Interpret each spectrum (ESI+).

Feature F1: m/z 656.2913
107.0496 (68.2) C7H7O+
115.0394 (11.7) C5H7O3+
131.0494 (12.1) C9H7O+
133.0498 (12.1) C5H9O4+
133.0646 (6.8) C9H9O+
137.0598 (70.0) C8H9O2+
149.0598 (17.1) C9H9O2+
163.0754 (100.0) C10H11O2+
165.0915 (6.0) C10H13O2+
207.1016 (25.1) C12H15O3+
221.1176 (22.8) C13H17O3+
309.1497 (6.9) C20H21O3+
327.1591 (38.6) C20H23O4+
345.1695 (15.2) C20H25O5+
Result: Tentative composition C31H46NO14+. (p = 0.63). RT 4.8 min.

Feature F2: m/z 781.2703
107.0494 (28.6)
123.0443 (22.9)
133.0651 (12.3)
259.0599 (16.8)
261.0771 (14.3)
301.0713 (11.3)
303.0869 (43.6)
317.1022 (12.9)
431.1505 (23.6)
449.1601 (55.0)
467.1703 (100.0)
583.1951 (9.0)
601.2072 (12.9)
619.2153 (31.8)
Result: Precursor loses C6H10O5 to 619.2153, C6H12O6 to 601.2072. Low-mass fragments fit 123.0443 C7H7O2+, 107.0494 C7H7O+. RT 4.7 min.

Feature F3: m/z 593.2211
123.0442 (11.5) C7H7O2+
203.0522 (8.5) C6H12NaO6+
232.0699 (5.6) C11H13NaO4+•
273.0406 (2.8) C14H9O6+
287.0554 (2.1) C15H11O6+
289.0346 (4.0) C14H9O7+
291.0506 (3.1) C14H11O7+
301.0356 (2.5) C15H9O7+
303.0488 (2.3)
355.0712 (2.4)
383.1461 (12.9) C20H24NaO6+
413.1623 (2.7) C14H30NaO12+
423.0706 (4.4)
593.2208 (100.0) C27H38NaO13+ (precursor)
Result: C27H38NaO13+; most likely C27H38O13 as [M+Na]+. No structure assigned. A better scan would help confirm this. (p = 0.92). RT 4.1 min.

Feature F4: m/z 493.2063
85.0292 (10.9) C4H5O2+
163.0756 (11.2) C10H11O2+
167.0703 (100.0) C9H11O3+
175.0757 (9.1) C11H11O2+
181.0861 (18.5) C10H13O3+
195.0779 (10.4)
205.0862 (17.0) C12H13O3+
207.0657 (9.1) C11H11O4+
209.0807 (8.2) C11H13O4+
221.0813 (9.1) C12H13O4+
252.0940 (26.1) C20H12+•
261.0984 (17.1) C11H17O7+
347.1480 (9.1) C19H23O6+
383.1497 (12.8) C22H23O6+
Result: Tentative composition C25H33O10+. (p = 0.84). RT 4.5 min.

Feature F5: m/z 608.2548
69.0342 (15.4) C4H5O+
85.0290 (12.4) C4H5O2+
87.0446 (21.9) C4H7O2+
97.0289 (37.4) C5H5O2+
115.0393 (88.7) C5H7O3+
133.0497 (100.0) C5H9O4+
139.0394 (11.4) C7H7O3+
145.0495 (17.2) C6H9O4+
157.0498 (18.2) C7H9O4+
165.0911 (18.9) C10H13O2+
211.0600 (12.4) C10H11O5+
229.0708 (58.8) C10H13O6+
247.0812 (21.9) C10H15O7+
265.0921 (32.3) C10H17O8+
Result: [M+NH4]+ of C26H38O15; a weak lead is C=CCc1ccc(OC2OC(COC3OCC(O)(COC4OCC(O)C(O)C4O)C3O)C(O)C(O)C2O)c(OC)c1 or something close to it. (p = 0.50). RT 4.8 min.

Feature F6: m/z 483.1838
85.0290 (5.2) C4H5O2+
93.0704 (10.0) C7H9+
94.0737 (2.7)
97.0290 (3.1) C5H5O2+
107.0860 (10.8) C8H11+
108.0891 (5.3)
115.0394 (2.4) C5H7O3+
133.0496 (4.3) C5H9O4+
135.1171 (12.1) C10H15+
136.1204 (9.9)
145.0498 (3.1) C6H9O4+
153.1279 (3.1) C10H17O+
291.0388 (4.3)
483.1854 (100.0) C21H32NaO11+ (precursor)
Result: C21H32NaO11+; most likely C21H32O11 as [M+Na]+. No structure assigned. A better scan would help confirm this. (p = 0.90). RT 4.0 min.

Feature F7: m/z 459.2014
107.0495 (17.2) C7H7O+
137.0598 (100.0) C8H9O2+
151.0755 (9.6) C9H11O2+
163.0755 (9.0) C10H11O2+
175.0755 (21.6) C11H11O2+
177.0548 (9.4) C10H9O3+
189.0912 (9.3) C12H13O2+
195.1017 (28.8) C11H15O3+
219.1017 (12.0) C13H15O3+
261.1122 (15.9) C15H17O4+
311.1278 (10.0) C19H19O4+
337.1435 (9.7) C21H21O4+
355.1544 (14.6) C21H23O5+
367.1540 (18.4) C22H23O5+
Result: Tentative composition C25H31O8+. (p = 0.86). RT 4.8 min.

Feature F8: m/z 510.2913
81.0705 (4.3) C6H9+
85.0291 (5.6) C4H5O2+
87.0446 (6.0) C4H7O2+
93.0704 (4.7) C7H9+
97.0288 (8.6) C5H5O2+
115.0393 (27.3) C5H7O3+
133.0497 (22.9) C5H9O4+
135.1170 (21.4) C10H15+
145.0499 (5.4) C6H9O4+
153.1276 (100.0) C10H17O+
163.0758 (4.7) C10H11O2+
510.2924 (11.2) C23H44NO11+ (precursor)
Result: Tentative composition C23H44NO11+. (p = 0.61). RT 4.6 min.

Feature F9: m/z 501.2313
163.0390 (21.3) C9H7O3+
164.0423 (10.6)
165.0445 (5.0)
319.0815 (1.8)
320.0857 (1.4)
321.0857 (4.1)
325.0323 (1.1)
333.0791 (25.1) C11H18NaO10+
335.0950 (7.0) C11H20NaO10+
335.1532 (1.3)
412.1519 (1.5)
455.1977 (1.2)
501.2318 (100.0) C22H38NaO11+ (precursor)
Result: Tentative composition C22H38NaO11+. A better scan would help confirm this. (p = 0.89). RT 5.0 min.

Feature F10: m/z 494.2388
223.0758 (4.4) C15H11O2+
237.0911 (17.1) C16H13O2+
261.1272 (12.9) C19H17O+
279.1381 (100.0)
297.1487 (71.4) C19H21O3+
Result: Composition C25H36NO9+; not identified further. (p = 1.00). RT 4.5 min.

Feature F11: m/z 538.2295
85.0290 (6.1) C4H5O2+
137.0598 (94.8) C8H9O2+
163.0395 (8.5) C9H7O3+
163.0752 (11.7) C10H11O2+
223.0967 (6.2) C12H15O4+
263.1071 (4.5) C18H15O2+
291.1018 (18.0) C19H15O3+
305.1172 (8.8)
309.1132 (4.1)
323.1277 (29.3)
341.1385 (100.0) C20H21O5+
359.1490 (57.6) C20H23O6+
Result: [M+NH4]+ of C26H32O11; a weak lead is Matairesinoside, COc1cc(CC2COC(=O)C2Cc2ccc(OC3OC(CO)C(O)C(O)C3O)c(OC)c2)ccc1O or something close to it. Likely class: Lignan glycosides. (p = 0.53). RT 5.0 min.
Structure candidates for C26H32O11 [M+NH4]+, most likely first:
- Matairesinoside, COc1cc(CC2COC(=O)C2Cc2ccc(OC3OC(CO)C(O)C(O)C3O)c(OC)c2)ccc1O: 0.53
- Styraxlignolide d, COc1cc(CC2C(=O)OCC2Cc2ccc(OC3OC(CO)C(O)C(O)C3O)c(OC)c2)ccc1O: 0.08
- something else: 0.39

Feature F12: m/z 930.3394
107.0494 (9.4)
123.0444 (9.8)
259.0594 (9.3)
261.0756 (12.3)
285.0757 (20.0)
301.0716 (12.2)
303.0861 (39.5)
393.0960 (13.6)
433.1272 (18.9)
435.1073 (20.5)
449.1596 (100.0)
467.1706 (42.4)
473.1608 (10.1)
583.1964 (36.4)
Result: Low-mass fragments fit 123.0444 C7H7O2+, 107.0494 C7H7O+. RT 3.9 min.

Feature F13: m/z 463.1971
137.0598 (100.0) C8H9O2+
151.0755 (16.0) C9H11O2+
161.0598 (12.4) C10H9O2+
163.0755 (12.5) C10H11O2+
175.0755 (13.8) C11H11O2+
187.0752 (9.5) C12H11O2+
189.0909 (9.4) C12H13O2+
297.1123 (11.3) C18H17O4+
323.1278 (11.6)
329.1391 (12.8) C19H21O5+
335.1280 (16.1) C21H19O4+
341.1389 (11.7) C20H21O5+
353.1386 (25.0) C21H21O5+
409.1657 (9.2) C24H25O6+
Result: Tentative composition C24H31O9+. (p = 0.81). RT 4.1 min.

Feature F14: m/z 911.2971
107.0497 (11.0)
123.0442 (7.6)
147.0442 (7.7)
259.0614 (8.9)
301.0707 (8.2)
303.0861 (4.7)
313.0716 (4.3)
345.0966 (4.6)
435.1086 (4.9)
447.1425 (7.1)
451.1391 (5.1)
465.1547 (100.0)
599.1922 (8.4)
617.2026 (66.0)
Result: Low-mass fragments fit 123.0442 C7H7O2+, 107.0497 C7H7O+. RT 4.7 min.

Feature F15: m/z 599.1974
107.0495 (100.0) C7H7O+
301.0709 (27.9) C16H13O6+
329.1025 (33.9) C18H17O6+
341.1020 (48.2) C19H17O6+
353.1015 (59.9)
365.1021 (47.1)
383.1126 (55.9)
395.1128 (74.8)
407.1128 (69.1)
419.1116 (57.3) C24H19O7+
431.1344 (68.3) C22H23O9+
449.1229 (45.4) C25H21O8+
461.1252 (30.3)
497.1439 (33.8) C26H25O10+
Result: [M+H]+ of C27H34O15; best candidate, uncertain: Phloretin + C-Hex, C-Hex, O=C(CCc1ccc(O)cc1)c1c(O)c(C2OC(CO)C(O)C(O)C2O)c(O)c(C2OC(CO)C(O)C(O)C2O)c1O. Likely class: Linear 1,3-diarylpropanoids. (p = 0.52). RT 4.4 min.
Structure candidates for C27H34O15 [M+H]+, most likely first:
- Phloretin + C-Hex, C-Hex, O=C(CCc1ccc(O)cc1)c1c(O)c(C2OC(CO)C(O)C(O)C2O)c(O)c(C2OC(CO)C(O)C(O)C2O)c1O: 0.52
- O=C(CCc1cc(C2OC(CO)C(O)C(O)C2O)c(O)c(C2OC(CO)C(O)C(O)C2O)c1)c1c(O)cc(O)cc1O: 0.03
- something else: 0.45

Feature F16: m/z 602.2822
151.0753 (5.8) C9H11O2+
163.0754 (25.1) C10H11O2+
167.0704 (100.0) C9H11O3+
177.0913 (5.0) C11H13O2+
179.0707 (6.5) C10H11O3+
181.0859 (7.9) C10H13O3+
193.0860 (33.3) C11H13O3+
233.1171 (7.3) C14H17O3+
237.1120 (6.6) C13H17O4+
251.1284 (4.2) C14H19O4+
323.1283 (5.9) C20H19O4+
355.1542 (29.9)
387.1804 (28.1)
405.1909 (49.4) C22H29O7+
Result: [M+NH4]+ of C28H40O13; a weak lead is COc1cc(CC(CO)C(COC2OC(CO)C(O)C(O)C2O)Cc2cc(OC)c(O)c(OC)c2)cc(OC)c1O or something close to it. Likely class: Lignan glycosides. (p = 0.51). RT 4.1 min.
Structure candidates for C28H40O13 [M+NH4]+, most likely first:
- COc1cc(CC(CO)C(COC2OC(CO)C(O)C(O)C2O)Cc2cc(OC)c(O)c(OC)c2)cc(OC)c1O: 0.23
- COCC(Cc1cc(OC)c(O)c(OC)c1)C(COC1OC(CO)C(O)C(O)C1O)Cc1cc(O)c(O)c(OC)c1: 0.04
- COc1cc(CC(CO)C(CO)Cc2cc(OC)c(OC3OC(CO)C(O)C(O)C3O)c(OC)c2)cc(OC)c1O: 0.03
- something else: 0.70

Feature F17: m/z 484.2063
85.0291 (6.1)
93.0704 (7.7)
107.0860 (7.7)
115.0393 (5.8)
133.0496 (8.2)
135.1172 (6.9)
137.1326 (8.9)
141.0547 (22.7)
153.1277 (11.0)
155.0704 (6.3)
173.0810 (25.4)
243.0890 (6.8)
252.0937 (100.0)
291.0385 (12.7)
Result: Low-mass fragments fit 155.0704 C8H11O3+, 153.1277 C10H17O+, 137.1326 C10H17+, 135.1172 C10H15+, 115.0393 C5H7O3+, 107.0860 C8H11+, 93.0704 C7H9+, 85.0291 C4H5O2+. RT 4.3 min.

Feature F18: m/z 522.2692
99.0809 (45.0) C6H11O+
107.0496 (5.2) C7H7O+
133.1013 (12.2) C10H13+
135.1168 (6.6) C10H15+
139.0392 (5.3) C7H7O3+
193.1589 (100.0) C13H21O+
Result: C27H40NO9+; most likely C27H36O9 as [M+NH4]+. No structure assigned. A better scan would help confirm this. (p = 0.79). RT 5.0 min.

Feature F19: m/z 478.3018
85.0290 (21.3) C4H5O2+
97.0290 (17.3) C5H5O2+
111.0807 (15.2) C7H11O+
115.0393 (21.4) C5H7O3+
121.1016 (14.1) C9H13+
125.0965 (14.4) C8H13O+
133.0496 (27.0) C5H9O4+
145.0498 (17.6) C6H9O4+
147.1168 (24.4) C11H15+
149.0961 (17.3) C10H13O+
167.1068 (92.8) C10H15O2+
217.1591 (29.2) C15H21O+
235.1692 (80.4) C15H23O2+
253.1799 (100.0) C15H25O3+
Result: C23H44NO9+; most likely C23H40O9 as [M+NH4]+. No structure assigned. A better scan would help confirm this. (p = 0.87). RT 5.1 min.

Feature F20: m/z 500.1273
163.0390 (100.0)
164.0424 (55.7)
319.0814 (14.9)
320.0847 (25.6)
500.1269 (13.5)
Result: Composition C25H23O11+; not identified further. The selected precursor is its M+1 isotope peak. (p = 0.97). RT 5.0 min.

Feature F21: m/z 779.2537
107.0495 (15.5) C7H7O+
123.0443 (10.9) C7H7O2+
147.0441 (11.6) C9H7O2+
245.0445 (4.2) C13H9O5+
257.0448 (4.2) C14H9O5+
259.0602 (12.0) C14H11O5+
301.0707 (8.5) C16H13O6+
303.0860 (4.9) C16H15O6+
317.1024 (5.6) C17H17O6+
409.0920 (4.4) C22H17O8+
447.1440 (12.0) C26H23O7+
465.1545 (100.0) C26H25O8+
599.1913 (5.7) C34H31O10+
617.2020 (47.8) C34H33O11+
Result: Tentative composition C40H43O16+. (p = 0.51). RT 4.8 min.

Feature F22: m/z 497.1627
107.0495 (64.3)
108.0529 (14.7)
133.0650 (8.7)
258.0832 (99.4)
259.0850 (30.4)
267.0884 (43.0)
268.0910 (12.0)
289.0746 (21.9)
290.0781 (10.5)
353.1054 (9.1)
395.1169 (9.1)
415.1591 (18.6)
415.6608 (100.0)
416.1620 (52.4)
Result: Composition C21H30NaO12+; not identified further. A better scan would help confirm this. RT 4.9 min.

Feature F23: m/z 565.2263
53.9169 (1.9)
163.0384 (5.9) C9H7O3+
210.9940 (3.2)
222.8853 (2.7)
244.0058 (2.8)
271.1307 (37.0) C15H20NaO3+
279.7924 (3.0)
317.0851 (14.2) C11H18NaO9+
480.7376 (3.0)
523.0575 (3.2)
565.2247 (100.0) C26H38NaO12+ (precursor)
Result: Tentative composition C26H38NaO12+. (p = 0.87). RT 4.9 min.

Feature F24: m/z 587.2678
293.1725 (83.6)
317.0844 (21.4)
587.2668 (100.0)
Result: Formula candidates: C26H44NaO13+ 0.25. RT 4.8 min.

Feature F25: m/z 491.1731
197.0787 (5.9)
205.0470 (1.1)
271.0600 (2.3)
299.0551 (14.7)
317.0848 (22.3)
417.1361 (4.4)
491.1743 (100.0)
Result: No confident match or formula. RT 4.2 min.

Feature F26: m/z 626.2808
97.0289 (4.1) C5H5O2+
107.0495 (100.0) C7H7O+
115.0393 (9.7) C5H7O3+
133.0650 (60.8) C9H9O+
149.0599 (18.6) C9H9O2+
165.0911 (9.6) C10H13O2+
177.0911 (22.9) C11H13O2+
191.1068 (24.9) C12H15O2+
279.1379 (4.4) C19H19O2+
297.1487 (54.7) C19H21O3+
315.1592 (21.3) C19H23O4+
Result: [M+NH4]+ of C30H40O13; a weak lead is O=C(CCc1ccc(O)cc1)CC(CCc1ccc(O)cc1)OC1OCC(O)C(OC2OC(CO)C(O)C(O)C2O)C1O or something close to it. Likely class: Diarylheptanoids. (p = 0.53). RT 4.8 min.
Structure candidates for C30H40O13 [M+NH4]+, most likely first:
- O=C(CCc1ccc(O)cc1)CC(CCc1ccc(O)cc1)OC1OC(CO)C(O)C(O)C1OC1OCC(O)(CO)C1O: 0.05
- O=C(CCc1ccc(O)cc1)CC(CCc1ccc(O)cc1)OC1OC(COC2OC(CO)C(O)C2O)C(O)C(O)C1O: 0.04
- O=C(CCc1ccc(O)cc1)CC(CCc1ccc(O)cc1)OC1OC(COC2OCC(O)(CO)C2O)C(O)C(O)C1O: 0.04
- O=C(CCc1ccc(O)cc1)CC(CCc1ccc(O)cc1)OC1OCC(O)C(OC2OC(CO)C(O)C(O)C2O)C1O: 0.03
- something else: 0.84

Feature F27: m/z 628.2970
85.0290 (8.9) C4H5O2+
87.0445 (8.4) C4H7O2+
97.0290 (18.3) C5H5O2+
107.0496 (28.8) C7H7O+
115.0393 (34.8) C5H7O3+
123.0444 (38.2) C7H7O2+
133.0498 (34.1) C5H9O4+
187.1120 (10.9) C13H15O+
189.1274 (20.4) C13H17O+
205.1221 (10.8) C13H17O2+
299.1643 (100.0) C19H23O3+
323.1643 (34.5) C21H23O3+
365.1757 (10.3)
377.1755 (8.4)
Result: C30H46NO13+; most likely C30H42O13 as [M+NH4]+. No structure assigned. Likely class: Diarylheptanoids. (p = 0.83). RT 5.0 min.

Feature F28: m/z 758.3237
69.0342 (6.8) C4H5O+
97.0290 (12.6) C5H5O2+
107.0495 (100.0) C7H7O+
115.0393 (26.9) C5H7O3+
133.0497 (33.2) C5H9O4+
133.0650 (58.2) C9H9O+
149.0597 (18.4) C9H9O2+
165.0912 (16.2) C10H13O2+
177.0911 (26.9) C11H13O2+
191.1069 (25.0) C12H15O2+
229.0704 (16.7) C10H13O6+
265.0916 (13.6) C10H17O8+
297.1487 (80.4) C19H21O3+
315.1591 (52.4) C19H23O4+
Result: [M+NH4]+ of C35H48O17; a weak lead is O=C(CCc1ccc(O)cc1)CC(CCc1ccc(O)cc1)OC1OC(COC2OCC(O)(CO)C2O)C(O)C(O)C1OC1OCC(O)(CO)C1O or something close to it. Likely class: Diarylheptanoids. (p = 0.52). RT 4.6 min.
Structure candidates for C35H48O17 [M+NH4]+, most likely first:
- O=C(CCc1ccc(O)cc1)CC(CCc1ccc(O)cc1)OC1OC(COC2OCC(O)(CO)C2O)C(O)C(O)C1OC1OCC(O)(CO)C1O: 0.10
- something else: 0.90

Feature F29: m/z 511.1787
85.0291 (1.3) C4H5O2+
107.0493 (3.0) C7H7O+
123.0445 (1.3) C7H7O2+
133.0651 (1.3) C9H9O+
137.0598 (2.0) C8H9O2+
163.0391 (11.8) C9H7O3+
163.0753 (2.7) C10H11O2+
165.0906 (1.1) C10H13O2+
177.0907 (1.5) C11H13O2+
307.0822 (1.3) C15H15O7+
317.0846 (10.7) C11H18NaO9+
324.1026 (1.6)
480.1602 (1.4) C21H29NaO11+•
511.1786 (100.0) C22H32NaO12+ (precursor)
Result: Tentative composition C22H32NaO12+. (p = 0.81). RT 4.8 min.

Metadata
Organism or sample type: Betula populifolia
Mass spectrometer: Orbitrap Fusion
Study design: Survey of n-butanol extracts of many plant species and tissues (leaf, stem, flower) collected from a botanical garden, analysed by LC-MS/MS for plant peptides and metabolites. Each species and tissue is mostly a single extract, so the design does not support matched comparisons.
Setting: botanical garden, adult live plants
Material: stem
Dataset: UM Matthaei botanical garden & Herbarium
Tags: Plant peptides
MassIVE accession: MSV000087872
